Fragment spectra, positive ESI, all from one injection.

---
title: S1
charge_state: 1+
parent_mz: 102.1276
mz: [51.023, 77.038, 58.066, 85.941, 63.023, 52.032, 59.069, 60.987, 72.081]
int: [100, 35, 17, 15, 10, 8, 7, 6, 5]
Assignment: Ion formula C6H16N+; adduct and structure open. A better scan would help confirm this. It comes off at 1.8 min.

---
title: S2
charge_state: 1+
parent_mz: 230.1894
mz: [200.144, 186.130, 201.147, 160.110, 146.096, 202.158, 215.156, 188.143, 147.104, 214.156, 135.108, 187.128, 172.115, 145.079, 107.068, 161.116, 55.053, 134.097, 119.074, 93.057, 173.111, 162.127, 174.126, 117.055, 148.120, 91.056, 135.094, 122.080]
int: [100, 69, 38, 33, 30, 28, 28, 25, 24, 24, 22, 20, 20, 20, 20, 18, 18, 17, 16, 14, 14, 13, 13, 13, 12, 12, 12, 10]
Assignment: Best ion formula, uncertain: C16H24N+. Some main peaks are unassigned, so the spectrum may be mixed. It comes off at 1.8 min.

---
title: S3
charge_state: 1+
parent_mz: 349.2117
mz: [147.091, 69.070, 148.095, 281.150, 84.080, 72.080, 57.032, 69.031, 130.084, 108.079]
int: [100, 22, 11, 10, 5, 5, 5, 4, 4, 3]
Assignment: Neutral losses: C5H8 to 281.150. Small ions: 84.080 C5H10N+, 72.080 C4H10N+, 69.070 C5H9+. It comes off at 1.5 min.

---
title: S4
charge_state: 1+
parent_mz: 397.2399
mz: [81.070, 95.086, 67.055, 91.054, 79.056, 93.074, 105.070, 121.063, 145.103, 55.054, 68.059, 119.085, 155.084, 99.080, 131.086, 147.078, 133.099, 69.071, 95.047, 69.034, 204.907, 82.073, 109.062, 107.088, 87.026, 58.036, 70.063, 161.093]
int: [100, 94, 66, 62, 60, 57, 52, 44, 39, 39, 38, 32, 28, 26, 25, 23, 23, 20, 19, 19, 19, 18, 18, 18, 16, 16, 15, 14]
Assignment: Small ions: 131.086 C10H11+, 105.070 C8H9+, 95.086 C7H11+, 91.054 C7H7+, 81.070 C6H9+, 79.056 C6H7+, 69.071 C5H9+, 67.055 C5H7+, 55.054 C4H7+. It comes off at 1.6 min.

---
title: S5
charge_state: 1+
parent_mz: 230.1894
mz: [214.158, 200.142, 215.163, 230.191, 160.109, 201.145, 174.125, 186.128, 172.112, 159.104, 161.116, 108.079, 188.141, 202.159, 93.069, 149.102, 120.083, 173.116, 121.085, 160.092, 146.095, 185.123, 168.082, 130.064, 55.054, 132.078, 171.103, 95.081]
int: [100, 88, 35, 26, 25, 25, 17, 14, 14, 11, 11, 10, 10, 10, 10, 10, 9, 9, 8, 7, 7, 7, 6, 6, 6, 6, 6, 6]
annotation: ["C15H20N+ loss of CH4", "C14H18N+ loss of C2H6", null, "C16H24N+ (precursor)", null, null, null, "C13H16N+ loss of C3H8", "C12H14N+ loss of C4H10", null, null, null, null, "C14H20N+ loss of C2H4", "C7H9+ loss of C9H15N", null, null, null, null, null, "C10H12N+ loss of C6H12", null, null, "C9H8N+ loss of C7H16", "C4H7+ loss of C12H17N", null, null, null]
Assignment: Likely formula C16H23N ([M+H]+, ion C16H24N+). It comes off at 1.7 min.
Structure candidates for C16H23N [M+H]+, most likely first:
  14% CC1(C)CCN2CCC(C)(C)c3cccc1c32
  86% none of these

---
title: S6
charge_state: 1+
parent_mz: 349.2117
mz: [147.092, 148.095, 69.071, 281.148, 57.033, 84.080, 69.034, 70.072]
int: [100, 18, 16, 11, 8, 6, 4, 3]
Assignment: Neutral losses: C5H8 to 281.148. Ranked ion formulas (unconfirmed): C19H29N2O4+ (73% of fragment height). The first would be C19H28N2O4 as [M+H]+. Under C19H29N2O4+: peaks explained: 281.148 C14H21N2O4+, 147.092 C9H11N2+, 84.080 C5H10N+, 69.071 C5H9+, 69.034 C4H5O+, 57.033 C3H5O+. It comes off at 1.5 min.

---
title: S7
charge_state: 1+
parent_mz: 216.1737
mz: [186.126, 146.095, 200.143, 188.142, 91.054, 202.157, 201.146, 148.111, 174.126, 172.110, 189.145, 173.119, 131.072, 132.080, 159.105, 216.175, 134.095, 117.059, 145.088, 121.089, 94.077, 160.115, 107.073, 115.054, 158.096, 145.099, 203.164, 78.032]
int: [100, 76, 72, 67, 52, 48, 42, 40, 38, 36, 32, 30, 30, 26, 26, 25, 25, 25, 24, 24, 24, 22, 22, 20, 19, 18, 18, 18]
annotation: ["C13H16N+ loss of C2H6", "C10H12N+ loss of C5H10", "C14H18N+ loss of CH4", "C13H18N+ loss of C2H4", "C7H7+ loss of C8H15N", "C14H20N+ loss of CH2", null, "C10H14N+ loss of C5H8", "C12H16N+ loss of C3H6", null, null, null, null, "C9H10N+ loss of C6H12", null, "C15H22N+ (precursor)", null, null, null, null, null, null, null, "C9H7+ loss of C6H15N", "C11H12N+ loss of C4H10", null, null, null]
Assignment: Best ion formula, uncertain: C15H22N+. It comes off at 1.5 min.
Structure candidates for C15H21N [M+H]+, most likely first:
  15% Epiguaipyridine, C=C(C)C1CCC(C)c2ccc(C)nc2C1
  3% Myrmicarin 215B, CC=Cc1c(CC)c2n3c1CCC3CCC2
  82% none of these

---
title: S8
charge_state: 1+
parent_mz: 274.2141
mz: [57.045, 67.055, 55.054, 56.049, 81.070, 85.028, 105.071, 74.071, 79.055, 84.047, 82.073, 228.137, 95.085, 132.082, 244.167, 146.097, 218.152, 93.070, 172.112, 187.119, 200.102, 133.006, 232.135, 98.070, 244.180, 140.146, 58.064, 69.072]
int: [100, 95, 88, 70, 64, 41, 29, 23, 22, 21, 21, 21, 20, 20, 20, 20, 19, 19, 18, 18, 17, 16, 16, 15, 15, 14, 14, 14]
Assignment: Neutral losses: C4H8 to 218.152. Small ions: 93.070 C7H9+, 81.070 C6H9+, 79.055 C6H7+, 74.071 C2H8N3+, 67.055 C5H7+, 58.064 C3H8N+, 57.045 C2H5N2+, 56.049 C3H6N+, 55.054 C4H7+. It comes off at 1.5 min.

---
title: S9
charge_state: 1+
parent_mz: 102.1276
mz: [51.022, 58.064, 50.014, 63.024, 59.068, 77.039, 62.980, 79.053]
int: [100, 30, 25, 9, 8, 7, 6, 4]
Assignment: Likely formula C6H15N ([M+H]+, ion C6H16N+). It comes off at 1.8 min.

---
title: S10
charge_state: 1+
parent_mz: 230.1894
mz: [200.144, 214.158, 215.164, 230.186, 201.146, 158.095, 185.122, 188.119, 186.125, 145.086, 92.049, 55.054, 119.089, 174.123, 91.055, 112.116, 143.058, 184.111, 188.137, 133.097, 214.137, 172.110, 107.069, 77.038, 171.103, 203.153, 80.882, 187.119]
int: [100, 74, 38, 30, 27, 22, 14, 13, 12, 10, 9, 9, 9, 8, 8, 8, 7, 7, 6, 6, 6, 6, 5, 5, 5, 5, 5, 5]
annotation: ["C14H18N+ loss of C2H6", "C15H20N+ loss of CH4", null, null, null, "C11H12N+ loss of C5H12", null, null, null, null, "C6H6N+ loss of C10H18", "C4H7+ loss of C12H17N", null, null, "C7H7+ loss of C9H17N", null, null, null, null, null, null, null, null, "C6H5+ loss of C10H19N", null, null, null, null]
Assignment: Likely formula C16H23N ([M+H]+, ion C16H24N+). It comes off at 1.7 min.

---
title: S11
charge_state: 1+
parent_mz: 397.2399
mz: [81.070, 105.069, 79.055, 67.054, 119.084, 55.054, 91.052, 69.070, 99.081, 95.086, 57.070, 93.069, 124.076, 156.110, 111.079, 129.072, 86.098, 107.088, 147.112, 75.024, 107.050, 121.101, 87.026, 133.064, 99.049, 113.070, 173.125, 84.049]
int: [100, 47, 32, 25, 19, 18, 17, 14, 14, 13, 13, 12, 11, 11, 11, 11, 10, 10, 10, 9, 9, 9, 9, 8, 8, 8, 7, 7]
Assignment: Small ions: 121.101 C9H13+, 95.086 C7H11+, 86.098 C5H12N+, 81.070 C6H9+, 79.055 C6H7+, 69.070 C5H9+, 57.070 C4H9+, 55.054 C4H7+. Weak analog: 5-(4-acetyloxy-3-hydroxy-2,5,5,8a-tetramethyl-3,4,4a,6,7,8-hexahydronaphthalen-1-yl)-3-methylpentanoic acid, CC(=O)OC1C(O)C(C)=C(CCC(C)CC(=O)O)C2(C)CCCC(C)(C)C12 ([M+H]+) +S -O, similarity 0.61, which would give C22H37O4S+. It comes off at 1.6 min.

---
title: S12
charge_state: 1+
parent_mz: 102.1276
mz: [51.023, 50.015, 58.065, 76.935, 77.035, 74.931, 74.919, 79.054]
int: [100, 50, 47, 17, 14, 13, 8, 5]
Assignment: Likely formula C6H15N ([M+H]+, ion C6H16N+). It comes off at 1.8 min.

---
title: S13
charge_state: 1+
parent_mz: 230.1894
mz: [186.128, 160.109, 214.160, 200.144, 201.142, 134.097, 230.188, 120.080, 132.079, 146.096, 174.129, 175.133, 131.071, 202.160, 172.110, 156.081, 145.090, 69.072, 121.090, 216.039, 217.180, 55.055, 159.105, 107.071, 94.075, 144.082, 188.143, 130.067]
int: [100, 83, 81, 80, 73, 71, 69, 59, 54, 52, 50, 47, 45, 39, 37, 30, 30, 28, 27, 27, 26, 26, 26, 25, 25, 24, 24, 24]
annotation: ["C13H16N+ loss of C3H8", null, "C15H20N+ loss of CH4", "C14H18N+ loss of C2H6", null, "C9H12N+ loss of C7H12", "C16H24N+ (precursor)", "C8H10N+ loss of C8H14", "C9H10N+ loss of C7H14", "C10H12N+ loss of C6H12", "C12H16N+ loss of C4H8", null, null, "C14H20N+ loss of C2H4", "C12H14N+ loss of C4H10", null, null, null, null, null, null, "C4H7+ loss of C12H17N", null, null, null, "C10H10N+ loss of C6H14", "C13H18N+ loss of C3H6", null]
Assignment: Best ion formula, uncertain: C16H24N+. It comes off at 1.7 min.
Structure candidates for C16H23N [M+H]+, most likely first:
  15% CC1(C)CCN2CCC(C)(C)c3cccc1c32
  85% none of these

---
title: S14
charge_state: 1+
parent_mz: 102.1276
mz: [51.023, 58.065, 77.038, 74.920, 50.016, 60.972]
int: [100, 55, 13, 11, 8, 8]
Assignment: Likely formula C6H15N ([M+H]+, ion C6H16N+). It comes off at 1.7 min.

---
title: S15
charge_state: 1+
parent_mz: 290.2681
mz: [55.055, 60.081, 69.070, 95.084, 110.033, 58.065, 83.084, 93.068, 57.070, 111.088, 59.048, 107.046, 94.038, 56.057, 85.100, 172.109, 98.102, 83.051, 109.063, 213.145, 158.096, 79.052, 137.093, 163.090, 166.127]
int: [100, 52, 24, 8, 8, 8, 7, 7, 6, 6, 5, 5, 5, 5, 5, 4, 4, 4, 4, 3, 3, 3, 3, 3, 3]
annotation: ["C4H7+", "C3H10N+", "C5H9+", null, null, "C3H8N+", "C6H11+", null, "C4H9+", null, "C3H7O+", null, null, null, "C6H13+", null, null, null, null, null, null, null, null, null, null]
Assignment: Best ion formula, uncertain: C16H36NO3+. It comes off at 1.6 min.

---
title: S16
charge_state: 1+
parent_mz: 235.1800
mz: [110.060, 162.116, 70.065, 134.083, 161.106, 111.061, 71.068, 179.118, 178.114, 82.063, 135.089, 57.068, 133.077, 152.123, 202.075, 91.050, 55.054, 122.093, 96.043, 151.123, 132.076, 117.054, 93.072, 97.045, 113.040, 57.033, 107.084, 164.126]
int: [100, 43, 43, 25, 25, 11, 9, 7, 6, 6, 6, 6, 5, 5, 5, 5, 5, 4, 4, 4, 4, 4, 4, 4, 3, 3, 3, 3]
annotation: ["C6H8NO+ loss of C8H15N", null, "C4H8N+ loss of C10H15NO", null, "C10H13N2+ loss of C4H10O", null, null, "C10H15N2O+ loss of C4H8", null, null, null, null, "C8H9N2+ loss of C6H14O", null, null, null, "C4H7+ loss of C10H16N2O", null, null, null, null, null, null, null, null, null, null, null]
Assignment: Best ion formula, uncertain: C14H23N2O+. It comes off at 1.6 min.

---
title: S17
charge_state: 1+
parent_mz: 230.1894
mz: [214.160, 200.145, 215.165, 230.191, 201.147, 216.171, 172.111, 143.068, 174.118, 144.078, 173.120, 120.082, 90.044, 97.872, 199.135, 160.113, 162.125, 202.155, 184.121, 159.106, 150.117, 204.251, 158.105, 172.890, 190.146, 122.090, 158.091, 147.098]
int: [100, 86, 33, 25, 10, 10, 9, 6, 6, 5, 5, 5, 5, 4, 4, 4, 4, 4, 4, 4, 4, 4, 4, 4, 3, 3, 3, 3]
annotation: ["C15H20N+ loss of CH4", "C14H18N+ loss of C2H6", null, "C16H24N+ (precursor)", null, null, "C12H14N+ loss of C4H10", null, null, null, null, "C8H10N+ loss of C8H14", null, null, null, "C11H14N+ loss of C5H10", null, null, null, null, null, null, null, null, null, null, null, null]
Assignment: Likely formula C16H23N ([M+H]+, ion C16H24N+). It comes off at 1.7 min.

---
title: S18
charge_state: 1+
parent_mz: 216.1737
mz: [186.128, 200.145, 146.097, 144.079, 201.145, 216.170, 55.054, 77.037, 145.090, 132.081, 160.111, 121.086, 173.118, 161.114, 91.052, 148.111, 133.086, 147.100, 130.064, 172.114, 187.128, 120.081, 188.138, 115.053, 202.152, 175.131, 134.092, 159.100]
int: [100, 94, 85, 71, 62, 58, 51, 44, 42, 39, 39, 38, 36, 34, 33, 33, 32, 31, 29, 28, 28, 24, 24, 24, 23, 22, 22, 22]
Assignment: Neutral losses: C4H8 to 160.111, C5H8 to 148.111. Ranked ion formulas (unconfirmed): C15H22N+ (54% of fragment height). The first would be C15H21N as [M+H]+. Under C15H22N+: assigned ions: 200.145 C14H18N+, 186.128 C13H16N+, 160.111 C11H14N+, 148.111 C10H14N+, 146.097 C10H12N+, 132.081 C9H10N+, 130.064 C9H8N+, 120.081 C8H10N+, 115.053 C9H7+, 55.054 C4H7+. It comes off at 1.4 min.

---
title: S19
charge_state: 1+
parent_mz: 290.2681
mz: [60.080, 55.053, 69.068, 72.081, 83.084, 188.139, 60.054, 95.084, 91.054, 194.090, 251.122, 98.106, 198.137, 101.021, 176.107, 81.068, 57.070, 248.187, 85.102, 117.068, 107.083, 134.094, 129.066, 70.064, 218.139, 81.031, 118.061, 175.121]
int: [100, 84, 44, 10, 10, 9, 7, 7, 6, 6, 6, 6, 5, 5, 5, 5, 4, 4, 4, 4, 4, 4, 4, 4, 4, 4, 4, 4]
annotation: ["C3H10N+", "C4H7+", "C5H9+", "C4H10N+", null, null, null, null, "C7H7+ loss of C9H29NO3", null, null, null, null, null, null, null, "C4H9+", null, "C6H13+", null, null, null, null, null, null, null, null, null]
Assignment: Likely formula C16H35NO3 ([M+H]+, ion C16H36NO3+). It comes off at 1.6 min.

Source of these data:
Species named by the depositors: Marine sponges, algae and tunicates
Study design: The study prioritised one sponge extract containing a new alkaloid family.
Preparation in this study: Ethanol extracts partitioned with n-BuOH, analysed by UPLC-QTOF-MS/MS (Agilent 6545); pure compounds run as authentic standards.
Extract: n-BuOH partition of EtOH extract
Material: marine sponge n-BuOH extract
Method: UPLC-QTOF MS/MS, Agilent 6545
Project: Marine Specimens Lab
